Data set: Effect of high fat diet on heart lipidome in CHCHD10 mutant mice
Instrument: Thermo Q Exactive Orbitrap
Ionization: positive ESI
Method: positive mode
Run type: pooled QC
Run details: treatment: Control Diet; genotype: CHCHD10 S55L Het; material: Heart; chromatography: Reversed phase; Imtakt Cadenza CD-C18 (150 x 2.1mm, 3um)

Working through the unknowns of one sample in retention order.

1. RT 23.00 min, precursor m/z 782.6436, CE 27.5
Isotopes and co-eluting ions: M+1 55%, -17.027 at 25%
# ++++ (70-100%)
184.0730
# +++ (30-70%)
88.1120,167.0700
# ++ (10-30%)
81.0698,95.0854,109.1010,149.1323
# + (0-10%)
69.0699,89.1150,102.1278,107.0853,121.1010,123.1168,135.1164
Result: Low-mass fragments fit 149.1323 C11H17+, 135.1164 C10H15+, 123.1168 C9H15+, 121.1010 C9H13+, 109.1010 C8H13+, 107.0853 C8H11+, 102.1278 C6H16N+, 95.0854 C7H11+, 88.1120 C5H14N+, 81.0698 C6H9+, 69.0699 C5H9+.

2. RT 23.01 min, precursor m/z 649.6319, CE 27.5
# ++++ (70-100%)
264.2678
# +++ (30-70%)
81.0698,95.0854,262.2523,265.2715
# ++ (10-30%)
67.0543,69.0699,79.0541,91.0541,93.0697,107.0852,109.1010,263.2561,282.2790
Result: Likely the lipid Cer 42:2;O2 (C42H81NO3, [M+H]+). What was isolated is the M+1 isotope of that ion. The spectrum may be mixed.

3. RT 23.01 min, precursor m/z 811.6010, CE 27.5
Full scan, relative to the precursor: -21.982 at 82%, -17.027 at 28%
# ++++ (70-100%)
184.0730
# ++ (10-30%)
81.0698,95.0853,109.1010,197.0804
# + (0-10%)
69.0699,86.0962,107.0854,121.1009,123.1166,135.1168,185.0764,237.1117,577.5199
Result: [M+H]+ of PC 38:4, C46H84NO8P. What was isolated is the M+1 isotope of that ion.

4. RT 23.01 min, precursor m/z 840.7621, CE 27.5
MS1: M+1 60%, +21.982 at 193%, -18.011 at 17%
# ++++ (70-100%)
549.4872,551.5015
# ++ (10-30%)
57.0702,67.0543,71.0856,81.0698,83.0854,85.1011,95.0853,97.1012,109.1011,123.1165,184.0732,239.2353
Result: Composition C51H102NO7+; not identified further. Likely class: Glycerolipids.
Fragment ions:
- m/z 57.0702 C4H9+
- m/z 67.0543 C5H7+
- m/z 71.0856 C5H11+
- m/z 81.0698 C6H9+
- m/z 83.0854 C6H11+
- m/z 85.1011 C6H13+
- m/z 95.0853 C7H11+
- m/z 97.1012 C7H13+
- m/z 109.1011 C8H13+
- m/z 123.1165 C9H15+
- m/z 551.5015 C35H67O4+

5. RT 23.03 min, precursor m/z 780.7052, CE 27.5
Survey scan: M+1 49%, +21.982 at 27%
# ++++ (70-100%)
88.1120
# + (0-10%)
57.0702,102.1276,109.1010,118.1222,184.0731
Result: Ion formula probably C48H94NO6+.

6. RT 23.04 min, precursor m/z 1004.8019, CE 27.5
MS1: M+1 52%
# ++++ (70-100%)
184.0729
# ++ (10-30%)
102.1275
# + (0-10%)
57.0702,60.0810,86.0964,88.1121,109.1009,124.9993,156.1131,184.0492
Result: A weak lead: PC 52:5, C60H110NO8P, [M+H]+.
Fragment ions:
- m/z 88.1121 C5H14N+
- m/z 102.1275 C6H16N+

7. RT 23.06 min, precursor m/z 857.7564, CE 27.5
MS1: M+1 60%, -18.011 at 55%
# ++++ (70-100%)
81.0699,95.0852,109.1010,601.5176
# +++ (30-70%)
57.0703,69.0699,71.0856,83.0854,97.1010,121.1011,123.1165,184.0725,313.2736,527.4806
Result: Low-mass fragments fit 123.1165 C9H15+, 121.1011 C9H13+, 109.1010 C8H13+, 97.1010 C7H13+, 95.0852 C7H11+, 83.0854 C6H11+, 81.0699 C6H9+, 71.0856 C5H11+, 69.0699 C5H9+, 57.0703 C4H9+.

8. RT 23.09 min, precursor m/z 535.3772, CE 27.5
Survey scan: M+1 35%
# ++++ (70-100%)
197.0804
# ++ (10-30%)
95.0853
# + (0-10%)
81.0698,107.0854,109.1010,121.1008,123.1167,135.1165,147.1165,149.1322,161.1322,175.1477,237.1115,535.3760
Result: Ion formula probably C35H51O4+.
Fragment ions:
- m/z 81.0698 C6H9+
- m/z 95.0853 C7H11+
- m/z 107.0854 C8H11+
- m/z 109.1010 C8H13+
- m/z 121.1008 C9H13+
- m/z 123.1167 C9H15+
- m/z 135.1165 C10H15+
- m/z 147.1165 C11H15+
- m/z 149.1322 C11H17+
- m/z 161.1322 C12H17+
- m/z 175.1477 C13H19+
- m/z 197.0804 C10H13O4+
- m/z 237.1115 C13H17O4+
- m/z 535.3760 C35H51O4+ precursor
